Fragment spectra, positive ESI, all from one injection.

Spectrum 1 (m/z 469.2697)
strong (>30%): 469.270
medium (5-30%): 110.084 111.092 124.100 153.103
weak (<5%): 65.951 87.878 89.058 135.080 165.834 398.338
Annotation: Small ions: 153.103 C8H13N2O+, 111.092 C6H11N2+. Formula candidates: C27H37N2O5+ (score 0.13, explains 60%). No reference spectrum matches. It comes off at 145 s.

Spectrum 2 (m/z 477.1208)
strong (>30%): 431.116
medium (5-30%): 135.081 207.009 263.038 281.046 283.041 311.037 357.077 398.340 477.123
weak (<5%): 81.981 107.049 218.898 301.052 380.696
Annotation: Neutral losses: CH2O2 to 431.116. Formula: undetermined. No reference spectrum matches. It comes off at 143 s.

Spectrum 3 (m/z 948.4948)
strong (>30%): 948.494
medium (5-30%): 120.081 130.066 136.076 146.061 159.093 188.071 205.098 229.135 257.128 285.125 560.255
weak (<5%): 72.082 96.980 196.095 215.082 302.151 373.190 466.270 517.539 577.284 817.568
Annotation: Likely formula C47H75NO17 ([M+Na]+, ion C47H75NNaO17+). Class: Steroids and steroid derivatives. Another ion of the same compound would help confirm this. It comes off at 145 s.
Annotated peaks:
  948.494: C47H75NNaO17+ precursor
  373.190: C21H27NO5+•
  302.151: C19H21NNaO+
  285.125: C19H18NaO+
  196.095: C8H15NNaO3+
  188.071: C11H10NO2+
  146.061: C9H8NO+
  136.076: C8H10NO+
  130.066: C9H8N+
  120.081: C8H10N+

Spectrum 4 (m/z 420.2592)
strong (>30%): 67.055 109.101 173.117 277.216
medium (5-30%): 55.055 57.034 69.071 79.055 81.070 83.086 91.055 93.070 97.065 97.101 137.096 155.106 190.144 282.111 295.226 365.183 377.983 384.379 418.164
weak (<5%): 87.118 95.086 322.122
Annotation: Tentative composition C20H38NO8+. It comes off at 149 s.
Annotated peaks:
  295.226: C18H31O3+ loss of C2H7NO5
  277.216: C18H29O2+ loss of C2H9NO6
  190.144: C9H20NO3+
  173.117: C9H17O3+
  155.106: C9H15O2+
  137.096: C9H13O+
  109.101: C8H13+
  97.101: C7H13+
  97.065: C6H9O+
  95.086: C7H11+
  93.070: C7H9+
  91.055: C7H7+
  83.086: C6H11+
  81.070: C6H9+
  79.055: C6H7+
  69.071: C5H9+
  67.055: C5H7+
  57.034: C3H5O+
  55.055: C4H7+

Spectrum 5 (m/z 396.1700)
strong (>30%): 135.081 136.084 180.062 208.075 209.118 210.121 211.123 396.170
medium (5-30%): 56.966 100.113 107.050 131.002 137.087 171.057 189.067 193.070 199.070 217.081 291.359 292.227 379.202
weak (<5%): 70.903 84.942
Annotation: Small ions: 107.050 C7H7O+, 100.113 C6H14N+. Formula: undetermined. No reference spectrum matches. It comes off at 142 s.

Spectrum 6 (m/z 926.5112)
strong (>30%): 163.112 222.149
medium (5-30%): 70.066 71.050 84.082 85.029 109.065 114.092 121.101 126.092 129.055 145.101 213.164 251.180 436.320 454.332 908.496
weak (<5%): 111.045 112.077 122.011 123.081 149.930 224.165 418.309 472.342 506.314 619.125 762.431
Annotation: Likely formula C47H75NO17 ([M+H]+, ion C47H76NO17+). Class: Steroids and steroid derivatives. It comes off at 144 s.
Annotated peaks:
  762.431: C37H64NO15+ loss of C10H12O2
  472.342: C29H46NO4+
  454.332: C29H44NO3+
  436.320: C29H42NO2+
  251.180: C19H23+
  222.149: C13H20NO2+
  213.164: C16H21+
  163.112: C11H15O+
  145.101: C11H13+
  129.055: C6H9O3+
  126.092: C7H12NO+
  123.081: C8H11O+
  121.101: C9H13+
  114.092: C6H12NO+
  109.065: C7H9O+
  85.029: C4H5O2+
  84.082: C5H10N+
  71.050: C4H7O+
  70.066: C4H8N+

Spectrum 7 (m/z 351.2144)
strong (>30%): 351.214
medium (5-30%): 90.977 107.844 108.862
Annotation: The ion is C18H32NaO5+. Another ion of the same compound would help confirm this. It comes off at 152 s.

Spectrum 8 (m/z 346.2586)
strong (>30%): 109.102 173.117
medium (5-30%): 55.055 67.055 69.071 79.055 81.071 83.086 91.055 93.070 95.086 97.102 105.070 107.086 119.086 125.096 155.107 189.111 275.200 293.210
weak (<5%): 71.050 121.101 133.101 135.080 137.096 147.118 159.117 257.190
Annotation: Likely formula C18H32O5 ([M+NH4]+, ion C18H36NO5+). Class: Fatty Acyls. It comes off at 151 s.
Annotated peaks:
  293.210: C18H29O3+ loss of 2 H2O + NH3
  275.200: C18H27O2+ loss of H9NO3
  189.111: C9H17O4+ loss of C9H19NO
  173.117: C9H17O3+ loss of C9H19NO2
  159.117: C12H15+ loss of C6H21NO5
  155.107: C9H15O2+ loss of C9H21NO3
  133.101: C10H13+
  125.096: C8H13O+
  119.086: C9H11+
  109.102: C8H13+
  107.086: C8H11+
  105.070: C8H9+
  97.102: C7H13+
  95.086: C7H11+
  93.070: C7H9+
  91.055: C7H7+
  83.086: C6H11+
  81.071: C6H9+
  79.055: C6H7+
  69.071: C5H9+
  67.055: C5H7+
  55.055: C4H7+

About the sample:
Instrument: Orbitrap
Run details: run type: pooled QC
Tags: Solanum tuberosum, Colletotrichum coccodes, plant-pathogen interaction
